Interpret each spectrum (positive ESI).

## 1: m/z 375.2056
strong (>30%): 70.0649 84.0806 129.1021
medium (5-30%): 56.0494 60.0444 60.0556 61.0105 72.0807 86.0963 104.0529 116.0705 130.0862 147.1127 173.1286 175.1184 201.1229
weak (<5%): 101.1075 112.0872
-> C16H31N4O4S+; most likely C16H30N4O4S as [M+H]+. No structure assigned. Class: Carboxylic acids and derivatives. This scan alone may not settle the call. Confidence 0.92. The spectrum may be mixed. Elutes at 683 s. Energy setting: 50.
Peaks: m/z 201.1229 C9H17N2O3+; m/z 175.1184 C6H15N4O2+; m/z 173.1286 C8H17N2O2+; m/z 147.1127 C6H15N2O2+; m/z 130.0862 C6H12NO2+; m/z 129.1021 C6H13N2O+; m/z 116.0705 C5H10NO2+; m/z 112.0872 C5H10N3+; m/z 104.0529 C4H10NS+; m/z 101.1075 C5H13N2+; m/z 86.0963 C5H12N+; m/z 84.0806 C5H10N+; m/z 72.0807 C4H10N+; m/z 70.0649 C4H8N+; m/z 61.0105 C2H5S+; m/z 60.0444 C2H6NO+; m/z 56.0494 C3H6N+
Structure candidates for C16H30N4O4S [M+H]+, most likely first: Met-Lys-Pro, CSCCC(N)C(=O)NC(CCCCN)C(=O)N1CCCC1C(=O)O 39%; none of these 61%

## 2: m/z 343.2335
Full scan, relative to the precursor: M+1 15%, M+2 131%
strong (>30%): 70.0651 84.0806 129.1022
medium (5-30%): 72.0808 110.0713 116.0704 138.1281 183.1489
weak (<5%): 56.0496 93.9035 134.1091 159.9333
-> Tentatively Lys-Val-Pro, CC(C)C(NC(=O)C(N)CCCCN)C(=O)N1CCCC1C(=O)O or a related isomer (C16H30N4O4, [M+H]+). Class: Carboxylic acids and derivatives. Confidence 0.50. Elutes at 683 s. Energy setting: 50.
Peaks: m/z 183.1489 C10H19N2O+; m/z 138.1281 C9H16N+; m/z 129.1022 C6H13N2O+; m/z 116.0704 C5H10NO2+; m/z 110.0713 C5H8N3+; m/z 84.0806 C5H10N+; m/z 72.0808 C4H10N+; m/z 70.0651 C4H8N+; m/z 56.0496 C3H6N+
Structure candidates for C16H30N4O4 [M+H]+, most likely first: Lys-Val-Pro, CC(C)C(NC(=O)C(N)CCCCN)C(=O)N1CCCC1C(=O)O 38%; Val-Lys-Pro, CC(C)C(N)C(=O)NC(CCCCN)C(=O)N1CCCC1C(=O)O 3%; none of these 59%

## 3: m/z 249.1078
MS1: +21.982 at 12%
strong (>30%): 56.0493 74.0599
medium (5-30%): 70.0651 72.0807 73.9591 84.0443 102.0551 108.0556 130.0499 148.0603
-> [M+H]+ of C9H16N2O6; probably Thr-Glu, CC(O)C(N)C(=O)NC(CCC(=O)O)C(=O)O or a near isomer. Class: Carboxylic acids and derivatives. Confidence 0.72. Elutes at 684 s. Energy setting: 50.
Peaks: m/z 148.0603 C5H10NO4+; m/z 130.0499 C5H8NO3+; m/z 102.0551 C4H8NO2+; m/z 84.0443 C4H6NO+; m/z 74.0599 C3H8NO+; m/z 72.0807 C4H10N+; m/z 70.0651 C4H8N+; m/z 56.0493 C3H6N+
Structure candidates for C9H16N2O6 [M+H]+, most likely first: Thr-Glu, CC(O)C(N)C(=O)NC(CCC(=O)O)C(=O)O 72%; none of these 28%

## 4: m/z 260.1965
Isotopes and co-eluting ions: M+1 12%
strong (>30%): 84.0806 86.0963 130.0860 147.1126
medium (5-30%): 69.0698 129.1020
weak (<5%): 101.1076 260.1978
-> Tentatively H-Lys-Leu-OH, CC(C)CC(NC(=O)C(N)CCCCN)C(=O)O or a related isomer (C12H25N3O3, [M+H]+). Class: Carboxylic acids and derivatives. Confidence 0.55. Elutes at 684 s. Energy setting: 50.
Peaks: m/z 260.1978 precursor; m/z 147.1126 C6H15N2O2+; m/z 130.0860 C6H12NO2+; m/z 129.1020 C6H13N2O+; m/z 86.0963 C5H12N+; m/z 84.0806 C5H10N+; m/z 69.0698 C5H9+
Structure candidates for C12H25N3O3 [M+H]+, most likely first: H-Lys-Leu-OH, CC(C)CC(NC(=O)C(N)CCCCN)C(=O)O 55%; Lysyl-Isoleucine, CCC(C)C(NC(=O)C(N)CCCCN)C(=O)O 4%; none of these 41%

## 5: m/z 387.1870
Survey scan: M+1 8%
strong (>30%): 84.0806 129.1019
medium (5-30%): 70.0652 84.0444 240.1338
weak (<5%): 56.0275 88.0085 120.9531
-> C16H27N4O7+; most likely C16H28N4O8 as [M+H-H2O]+. No structure assigned. Confidence 0.91. Elutes at 684 s. Energy setting: 50.
Peaks: m/z 240.1338 C11H18N3O3+; m/z 129.1019 C6H13N2O+; m/z 84.0806 C5H10N+; m/z 84.0444 C4H6NO+; m/z 70.0652 C4H8N+
Structure candidates, most likely first: NCCCCC(NC(=O)C1CCC(=O)N1)C(=O)NC(CCC(=O)O)C(=O)O as [M+H]+ (in silico) 7%; PyroGlu-Glu-Lys, NCCCCC(NC(=O)C(CCC(=O)O)NC(=O)C1CCC(=O)N1)C(=O)O as [M+H]+ 4%; Glu-Lys-Glu, NCCCCC(NC(=O)C(N)CCC(=O)O)C(=O)NC(CCC(=O)O)C(=O)O as [M+H-H2O]+ 3%; none of these 86%

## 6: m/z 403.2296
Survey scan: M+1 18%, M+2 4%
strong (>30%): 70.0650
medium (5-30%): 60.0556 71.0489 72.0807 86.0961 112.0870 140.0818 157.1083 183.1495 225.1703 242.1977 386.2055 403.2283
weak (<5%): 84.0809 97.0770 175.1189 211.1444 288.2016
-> Tentatively Arg-Ile-Asp, CCC(C)C(NC(=O)C(N)CCCN=C(N)N)C(=O)NC(CC(=O)O)C(=O)O or a related isomer (C16H30N6O6, [M+H]+). Class: Polypeptides. Confidence 0.52. Elutes at 684 s. Energy setting: 50.
Peaks: m/z 403.2283 precursor; m/z 242.1977 C11H24N5O+; m/z 225.1703 C11H21N4O+; m/z 183.1495 C10H19N2O+; m/z 157.1083 C6H13N4O+; m/z 140.0818 C6H10N3O+; m/z 112.0870 C5H10N3+; m/z 86.0961 C5H12N+; m/z 72.0807 C4H10N+; m/z 71.0489 C4H7O+; m/z 70.0650 C4H8N+
Structure candidates for C16H30N6O6 [M+H]+, most likely first: Arg-Ile-Asp, CCC(C)C(NC(=O)C(N)CCCN=C(N)N)C(=O)NC(CC(=O)O)C(=O)O 27%; Arg-Leu-Asp, CC(C)CC(NC(=O)C(N)CCCN=C(N)N)C(=O)NC(CC(=O)O)C(=O)O 6%; none of these 67%

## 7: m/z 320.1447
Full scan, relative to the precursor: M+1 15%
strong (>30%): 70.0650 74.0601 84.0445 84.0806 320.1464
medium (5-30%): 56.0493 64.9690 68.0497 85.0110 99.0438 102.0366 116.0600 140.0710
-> C12H22N3O7+; most likely C12H21N3O7 as [M+H]+. No structure assigned. This scan alone may not settle the call. Confidence 0.89. Elutes at 685 s. Energy setting: 50.
Peaks: m/z 320.1464 precursor; m/z 140.0710 C7H10NO2+; m/z 99.0438 C5H7O2+; m/z 84.0806 C5H10N+; m/z 84.0445 C4H6NO+; m/z 74.0601 C3H8NO+; m/z 70.0650 C4H8N+; m/z 68.0497 C4H6N+; m/z 56.0493 C3H6N+
Structure candidates for C12H21N3O7 [M+H]+, most likely first: Thr-Glu-Ala, CC(NC(=O)C(CCC(=O)O)NC(=O)C(N)C(C)O)C(=O)O 7%; Thr-Ala-Glu, CC(NC(=O)C(N)C(C)O)C(=O)NC(CCC(=O)O)C(=O)O 3%; none of these 90%

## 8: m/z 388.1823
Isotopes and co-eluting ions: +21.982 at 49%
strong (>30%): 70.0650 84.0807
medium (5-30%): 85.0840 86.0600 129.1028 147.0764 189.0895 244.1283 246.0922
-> C15H26N5O7+; most likely C15H25N5O7 as [M+H]+. No structure assigned. Class: Polypeptides. This scan alone may not settle the call. Confidence 0.91. Elutes at 685 s. Energy setting: 50.
Peaks: m/z 244.1283 C10H18N3O4+; m/z 147.0764 C5H11N2O3+; m/z 129.1028 C6H13N2O+; m/z 86.0600 C4H8NO+; m/z 84.0807 C5H10N+; m/z 70.0650 C4H8N+

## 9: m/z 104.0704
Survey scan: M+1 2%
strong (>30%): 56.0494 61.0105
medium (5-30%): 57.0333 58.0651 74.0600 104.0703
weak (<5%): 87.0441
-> C4H10NO2+; most likely C4H9NO2 as [M+H]+. No structure assigned. Confidence 0.86. Elutes at 685 s. Energy setting: 50.
Peaks: m/z 104.0703 precursor; m/z 74.0600 C3H8NO+; m/z 58.0651 C3H8N+; m/z 57.0333 C3H5O+; m/z 56.0494 C3H6N+
Structure candidates for C4H9NO2 [M+H]+, most likely first: (3-aminooxetan-3-yl)methanol, NC1(CO)COC1 11%; none of these 89%

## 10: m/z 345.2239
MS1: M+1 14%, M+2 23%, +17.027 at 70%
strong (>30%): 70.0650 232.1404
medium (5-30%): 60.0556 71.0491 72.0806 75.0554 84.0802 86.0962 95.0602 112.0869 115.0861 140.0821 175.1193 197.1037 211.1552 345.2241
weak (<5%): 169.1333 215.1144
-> Tentatively Gly-Arg-Ile, CCC(C)C(NC(=O)C(CCCN=C(N)N)NC(=O)CN)C(=O)O or a related isomer (C14H28N6O4, [M+H]+). Class: Polypeptides. Confidence 0.51. Elutes at 685 s. Energy setting: 50.
Peaks: m/z 345.2241 precursor; m/z 232.1404 C8H18N5O3+; m/z 215.1144 C8H15N4O3+; m/z 211.1552 C10H19N4O+; m/z 197.1037 C8H13N4O2+; m/z 175.1193 C6H15N4O2+; m/z 169.1333 C9H17N2O+; m/z 140.0821 C6H10N3O+; m/z 115.0861 C5H11N2O+; m/z 112.0869 C5H10N3+; m/z 95.0602 C5H7N2+; m/z 86.0962 C5H12N+; m/z 84.0802 C5H10N+; m/z 75.0554 C2H7N2O+; m/z 72.0806 C4H10N+; m/z 71.0491 C4H7O+; m/z 70.0650 C4H8N+

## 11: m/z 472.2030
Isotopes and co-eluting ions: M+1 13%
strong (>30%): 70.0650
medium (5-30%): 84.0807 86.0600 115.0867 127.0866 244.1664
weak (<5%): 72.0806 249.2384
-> Tentative composition C19H30N5O9+. Confidence 0.85. Elutes at 685 s. Energy setting: 50.
Peaks: m/z 127.0866 C6H11N2O+; m/z 115.0867 C5H11N2O+; m/z 86.0600 C4H8NO+; m/z 84.0807 C5H10N+; m/z 72.0806 C4H10N+; m/z 70.0650 C4H8N+

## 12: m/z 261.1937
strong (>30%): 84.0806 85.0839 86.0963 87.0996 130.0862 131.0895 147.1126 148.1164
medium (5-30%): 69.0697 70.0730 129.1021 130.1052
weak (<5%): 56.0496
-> Low-mass fragments fit 147.1126 C6H15N2O2+, 130.0862 C6H12NO2+, 129.1021 C6H13N2O+, 86.0963 C5H12N+, 84.0806 C5H10N+, 69.0697 C5H9+. No formula scored well. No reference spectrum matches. The spectrum may be mixed. Elutes at 686 s. Energy setting: 50.

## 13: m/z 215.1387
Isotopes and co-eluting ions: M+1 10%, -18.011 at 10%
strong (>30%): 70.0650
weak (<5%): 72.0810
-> [M+H]+ of C10H18N2O3; probably H-Pro-Val-OH, CC(C)C(NC(=O)C1CCCN1)C(=O)O or a near isomer. Class: Carboxylic acids and derivatives. Confidence 0.78. Elutes at 686 s. Energy setting: 50.
Peaks: m/z 70.0650 C4H8N+
Structure candidates for C10H18N2O3 [M+H]+, most likely first: H-Pro-Val-OH, CC(C)C(NC(=O)C1CCCN1)C(=O)O 78%; none of these 22%

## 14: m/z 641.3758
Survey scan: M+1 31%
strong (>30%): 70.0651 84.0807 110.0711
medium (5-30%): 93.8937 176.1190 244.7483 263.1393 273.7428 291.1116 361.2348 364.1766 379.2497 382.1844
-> Tentatively CCC(C)C(NC(=O)C(N)CCCCN)C(=O)NC(Cc1cnc[nH]1)C(=O)N1CCCC1C(=O)NC(Cc1ccccc1)C(=O)O or a related isomer (C32H48N8O6, [M+H]+). Class: Polypeptides. Confidence 0.53. Elutes at 686 s. Energy setting: 50.
Peaks: m/z 379.2497 C23H31N4O+; m/z 364.1766 C20H22N5O2+; m/z 361.2348 C18H29N6O2+; m/z 291.1116 C18H15N2O2+; m/z 263.1393 C14H19N2O3+; m/z 110.0711 C5H8N3+; m/z 84.0807 C5H10N+; m/z 70.0651 C4H8N+
Structure candidates for C32H48N8O6 [M+H]+, most likely first: CCC(C)C(NC(=O)C(N)CCCCN)C(=O)NC(Cc1cnc[nH]1)C(=O)N1CCCC1C(=O)NC(Cc1ccccc1)C(=O)O 24%; CC(C)CC(NC(=O)C(N)CCCCN)C(=O)NC(Cc1cnc[nH]1)C(=O)N1CCCC1C(=O)NC(Cc1ccccc1)C(=O)O (in silico) 4%; none of these 72%

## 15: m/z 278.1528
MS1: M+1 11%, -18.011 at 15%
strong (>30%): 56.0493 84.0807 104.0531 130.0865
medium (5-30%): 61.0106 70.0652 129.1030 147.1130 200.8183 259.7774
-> Tentatively methionyllysine, CSCCC(N)C(=O)NC(CCCCN)C(=O)O or a related isomer (C11H23N3O3S, [M+H]+). Class: Carboxylic acids and derivatives. Confidence 0.66. Elutes at 686 s. Energy setting: 50.
Peaks: m/z 147.1130 C6H15N2O2+; m/z 130.0865 C6H12NO2+; m/z 129.1030 C6H13N2O+; m/z 104.0531 C4H10NS+; m/z 84.0807 C5H10N+; m/z 70.0652 C4H8N+; m/z 61.0106 C2H5S+; m/z 56.0493 C3H6N+
Structure candidates for C11H23N3O3S [M+H]+, most likely first: methionyllysine, CSCCC(N)C(=O)NC(CCCCN)C(=O)O 66%; none of these 34%

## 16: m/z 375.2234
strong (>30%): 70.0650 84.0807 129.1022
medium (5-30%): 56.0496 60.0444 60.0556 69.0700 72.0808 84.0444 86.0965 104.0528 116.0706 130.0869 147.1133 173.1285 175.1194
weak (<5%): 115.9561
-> C16H31N4O6+; most likely C16H30N4O6 as [M+H]+. No structure assigned. Confidence 0.92. The spectrum may be mixed. Elutes at 686 s. Energy setting: 50.
Peaks: m/z 175.1194 C6H15N4O2+; m/z 173.1285 C8H17N2O2+; m/z 147.1133 C6H15N2O2+; m/z 130.0869 C6H12NO2+; m/z 129.1022 C6H13N2O+; m/z 116.0706 C5H10NO2+; m/z 86.0965 C5H12N+; m/z 84.0807 C5H10N+; m/z 84.0444 C4H6NO+; m/z 72.0808 C4H10N+; m/z 70.0650 C4H8N+; m/z 69.0700 C5H9+; m/z 60.0444 C2H6NO+; m/z 56.0496 C3H6N+
Structure candidates for C16H30N4O6 [M+H]+, most likely first: Lys-Glu-Val, CC(C)C(NC(=O)C(CCC(=O)O)NC(=O)C(N)CCCCN)C(=O)O 30%; Glu-Lys-Val, CC(C)C(NC(=O)C(CCCCN)NC(=O)C(N)CCC(=O)O)C(=O)O 4%; none of these 66%

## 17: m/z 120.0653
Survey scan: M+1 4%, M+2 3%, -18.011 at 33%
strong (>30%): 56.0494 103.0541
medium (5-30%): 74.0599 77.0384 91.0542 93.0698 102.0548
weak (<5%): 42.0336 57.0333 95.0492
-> Composition C4H10NO3+; not identified further. Elutes at 687 s. Energy setting: 50.

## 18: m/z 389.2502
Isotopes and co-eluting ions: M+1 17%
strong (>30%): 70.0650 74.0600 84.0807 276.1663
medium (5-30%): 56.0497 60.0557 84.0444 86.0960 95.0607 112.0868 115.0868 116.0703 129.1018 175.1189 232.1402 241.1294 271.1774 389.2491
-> Tentatively threonylisoleucylarginine, CCC(C)C(NC(=O)C(N)C(C)O)C(=O)NC(CCCN=C(N)N)C(=O)O or a related isomer (C16H32N6O5, [M+H]+). Class: Polypeptides. Confidence 0.51. Elutes at 687 s. Energy setting: 50.
Peaks: m/z 389.2491 precursor; m/z 276.1663 C10H22N5O4+; m/z 241.1294 C10H17N4O3+; m/z 232.1402 C8H18N5O3+; m/z 175.1189 C6H15N4O2+; m/z 129.1018 C6H13N2O+; m/z 116.0703 C5H10NO2+; m/z 115.0868 C5H11N2O+; m/z 112.0868 C5H10N3+; m/z 95.0607 C5H7N2+; m/z 86.0960 C5H12N+; m/z 84.0807 C5H10N+; m/z 84.0444 C4H6NO+; m/z 74.0600 C3H8NO+; m/z 70.0650 C4H8N+; m/z 56.0497 C3H6N+

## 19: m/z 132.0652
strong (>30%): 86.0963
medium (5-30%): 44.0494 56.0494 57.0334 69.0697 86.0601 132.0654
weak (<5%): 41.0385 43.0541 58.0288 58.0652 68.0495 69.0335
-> Composition C5H10NO3+; not identified further. Much of the strong signal is not assigned to this ion. The spectrum may be mixed. Elutes at 687 s. Energy setting: 50.

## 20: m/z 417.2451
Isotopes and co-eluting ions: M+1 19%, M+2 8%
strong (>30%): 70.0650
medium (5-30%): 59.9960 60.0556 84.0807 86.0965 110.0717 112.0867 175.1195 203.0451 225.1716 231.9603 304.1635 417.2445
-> Tentatively Arg-Ile-Glu, CCC(C)C(NC(=O)C(N)CCCN=C(N)N)C(=O)NC(CCC(=O)O)C(=O)O or a related isomer (C17H32N6O6, [M+H]+). Confidence 0.51. Elutes at 687 s. Energy setting: 50.
Peaks: m/z 417.2445 precursor; m/z 225.1716 C11H21N4O+; m/z 203.0451 C10H7N2O3+; m/z 175.1195 C6H15N4O2+; m/z 112.0867 C5H10N3+; m/z 110.0717 C5H8N3+; m/z 86.0965 C5H12N+; m/z 84.0807 C5H10N+; m/z 70.0650 C4H8N+

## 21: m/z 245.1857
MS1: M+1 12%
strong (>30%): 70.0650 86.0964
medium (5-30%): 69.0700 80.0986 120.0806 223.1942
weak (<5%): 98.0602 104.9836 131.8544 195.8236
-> Tentatively H-Leu-Ile-OH, CCC(C)C(NC(=O)C(N)CC(C)C)C(=O)O or a related isomer (C12H24N2O3, [M+H]+). Class: Carboxylic acids and derivatives. Confidence 0.56. Elutes at 688 s. Energy setting: 50.
Peaks: m/z 120.0806 C8H10N+; m/z 98.0602 C5H8NO+; m/z 86.0964 C5H12N+; m/z 70.0650 C4H8N+; m/z 69.0700 C5H9+

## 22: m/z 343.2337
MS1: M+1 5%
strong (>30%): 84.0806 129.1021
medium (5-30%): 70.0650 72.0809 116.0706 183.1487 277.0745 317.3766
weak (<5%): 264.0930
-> Tentatively Lys-Val-Pro, CC(C)C(NC(=O)C(N)CCCCN)C(=O)N1CCCC1C(=O)O or a related isomer (C16H30N4O4, [M+H]+). Class: Carboxylic acids and derivatives. Confidence 0.50. Elutes at 688 s. Energy setting: 50.
Peaks: m/z 183.1487 C10H19N2O+; m/z 129.1021 C6H13N2O+; m/z 116.0706 C5H10NO2+; m/z 84.0806 C5H10N+; m/z 72.0809 C4H10N+; m/z 70.0650 C4H8N+
Structure candidates for C16H30N4O4 [M+H]+, most likely first: Lys-Val-Pro, CC(C)C(NC(=O)C(N)CCCCN)C(=O)N1CCCC1C(=O)O 38%; Val-Lys-Pro, CC(C)C(N)C(=O)NC(CCCCN)C(=O)N1CCCC1C(=O)O 3%; none of these 59%

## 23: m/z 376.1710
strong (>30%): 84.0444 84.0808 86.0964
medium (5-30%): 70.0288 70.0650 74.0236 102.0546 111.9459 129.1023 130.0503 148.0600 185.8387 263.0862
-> C15H26N3O8+; most likely C15H25N3O8 as [M+H]+. No structure assigned. Confidence 0.99. Elutes at 688 s. Energy setting: 50.
Peaks: m/z 263.0862 C9H15N2O7+; m/z 148.0600 C5H10NO4+; m/z 130.0503 C5H8NO3+; m/z 129.1023 C6H13N2O+; m/z 102.0546 C4H8NO2+; m/z 86.0964 C5H12N+; m/z 84.0808 C5H10N+; m/z 84.0444 C4H6NO+; m/z 74.0236 C2H4NO2+; m/z 70.0650 C4H8N+; m/z 70.0288 C3H4NO+
Structure candidates for C15H25N3O8 [M+H]+, most likely first: Leu-Asp-Glu, CC(C)CC(N)C(=O)NC(CC(=O)O)C(=O)NC(CCC(=O)O)C(=O)O 13%; Ile-Asp-Glu, CCC(C)C(N)C(=O)NC(CC(=O)O)C(=O)NC(CCC(=O)O)C(=O)O 8%; none of these 79%

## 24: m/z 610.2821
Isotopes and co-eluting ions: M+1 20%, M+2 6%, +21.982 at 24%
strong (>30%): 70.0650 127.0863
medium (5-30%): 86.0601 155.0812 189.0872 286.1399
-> Tentatively NCC(=O)N1CCCC1C(=O)N1CC(O)CC1C(=O)NCC(=O)N1CCCC1C(=O)N1CC(O)CC1C(=O)NCC(=O)O or a related isomer (C26H39N7O10, [M+H]+). Class: Carboxylic acids and derivatives. Confidence 0.56. Elutes at 688 s. Energy setting: 50.
Peaks: m/z 155.0812 C7H11N2O2+; m/z 127.0863 C6H11N2O+; m/z 86.0601 C4H8NO+; m/z 70.0650 C4H8N+
Structure candidates for C26H39N7O10 [M+H]+, most likely first: NCC(=O)N1CCCC1C(=O)N1CC(O)CC1C(=O)NCC(=O)N1CCCC1C(=O)N1CC(O)CC1C(=O)NCC(=O)O 56%; none of these 44%

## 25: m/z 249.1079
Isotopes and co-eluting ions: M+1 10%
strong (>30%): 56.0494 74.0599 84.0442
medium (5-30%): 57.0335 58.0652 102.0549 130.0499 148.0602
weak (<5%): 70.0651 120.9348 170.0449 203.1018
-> [M+H]+ of C9H16N2O6; probably Thr-Glu, CC(O)C(N)C(=O)NC(CCC(=O)O)C(=O)O or a near isomer. Class: Carboxylic acids and derivatives. Confidence 0.72. Elutes at 689 s. Energy setting: 50.
Peaks: m/z 148.0602 C5H10NO4+; m/z 130.0499 C5H8NO3+; m/z 102.0549 C4H8NO2+; m/z 84.0442 C4H6NO+; m/z 74.0599 C3H8NO+; m/z 70.0651 C4H8N+; m/z 58.0652 C3H8N+; m/z 57.0335 C3H5O+; m/z 56.0494 C3H6N+
Structure candidates for C9H16N2O6 [M+H]+, most likely first: Thr-Glu, CC(O)C(N)C(=O)NC(CCC(=O)O)C(=O)O 72%; none of these 28%

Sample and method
Species: Escherichia coli
Acquired on: Thermo Orbitrap Exploris 240
This injection: dose: 4x MIC; time: 0 h; material: culture supernatant; strain: clinical isolate
Title: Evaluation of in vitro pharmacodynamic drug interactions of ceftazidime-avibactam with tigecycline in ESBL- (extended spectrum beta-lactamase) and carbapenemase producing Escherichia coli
